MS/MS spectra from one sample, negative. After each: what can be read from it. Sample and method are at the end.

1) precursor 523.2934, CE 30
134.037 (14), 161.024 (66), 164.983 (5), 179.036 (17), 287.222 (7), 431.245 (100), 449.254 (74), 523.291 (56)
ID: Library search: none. Candidate ion formulas, none certain: C29H39N4O5-, score 0.22. Elutes at 5.2 min.

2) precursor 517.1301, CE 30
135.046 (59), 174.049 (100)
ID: Tentative composition C25H23O12-. The selected precursor is its M+2 isotope peak. Elutes at 5.2 min.

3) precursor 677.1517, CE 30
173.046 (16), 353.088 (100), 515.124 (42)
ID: Tentatively 3,4,5-tricaffeoylquinic acid, O=C(C=Cc1ccc(O)c(O)c1)OC1CC(O)(C(=O)O)CC(OC(=O)C=Cc2ccc(O)c(O)c2)C1OC(=O)C=Cc1ccc(O)c(O)c1 (C34H30O15, [M-H]-). A better scan would help confirm this. Elutes at 5.3 min.
Peaks: 353.088 C16H17O9-
Chance of each structure for C34H30O15 [M-H]-: 3,4,5-tricaffeoylquinic acid, O=C(C=Cc1ccc(O)c(O)c1)OC1CC(O)(C(=O)O)CC(OC(=O)C=Cc2ccc(O)c(O)c2)C1OC(=O)C=Cc1ccc(O)c(O)c1, p=0.62; 1,3,5-Tricaffeoylquinic acid, O=C(C=Cc1ccc(O)c(O)c1)OC1CC(OC(=O)C=Cc2ccc(O)c(O)c2)(C(=O)O)CC(OC(=O)C=Cc2ccc(O)c(O)c2)C1O, p=0.08; O=C(C=Cc1ccc(O)c(O)c1)OC1CC(OC(=O)C=Cc2ccc(O)c(O)c2)(C(=O)O)CC(O)C1OC(=O)C=Cc1ccc(O)c(O)c1, p=0.03; other, p=0.27

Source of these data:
Source: Ipomoea batatas
Instrument: Shimadzu LCMS-9030
Study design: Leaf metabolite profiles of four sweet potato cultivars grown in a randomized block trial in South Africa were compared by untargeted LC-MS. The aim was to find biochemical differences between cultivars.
Extract: 80% methanol
Material: leaves
Method: reversed-phase C18, negative mode, Shimadzu LCMS-9030 qTOF
Strain: Atacama
Sample: number: 1
Dataset: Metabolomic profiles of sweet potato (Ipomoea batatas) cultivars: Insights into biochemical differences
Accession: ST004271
